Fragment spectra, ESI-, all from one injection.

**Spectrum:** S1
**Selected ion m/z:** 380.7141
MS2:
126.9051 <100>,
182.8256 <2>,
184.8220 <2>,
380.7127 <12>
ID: Likely inorganic or metal-containing ion. This scan alone may not settle the call. RT = 36 s

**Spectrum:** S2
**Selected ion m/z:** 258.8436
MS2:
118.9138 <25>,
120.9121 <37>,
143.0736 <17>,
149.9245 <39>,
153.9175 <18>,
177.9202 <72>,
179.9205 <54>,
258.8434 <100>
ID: Likely inorganic or metal-containing ion. RT = 36 s

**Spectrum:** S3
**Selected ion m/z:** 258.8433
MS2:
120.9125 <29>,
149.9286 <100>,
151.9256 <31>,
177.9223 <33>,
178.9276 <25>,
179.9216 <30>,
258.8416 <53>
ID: Likely inorganic or metal-containing ion. RT = 34 s

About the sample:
Organism: Asparagopsis taxiformis
MS platform: Bruker timsTOF
Time: Summer
Material: gametophyte thalli
Sampling year: 2022
Sample: site: Shikmona; chromatography: Reversed phase; Phenomenex Kinetex C18 (50 x 2.1mm,1.7um)
Dataset: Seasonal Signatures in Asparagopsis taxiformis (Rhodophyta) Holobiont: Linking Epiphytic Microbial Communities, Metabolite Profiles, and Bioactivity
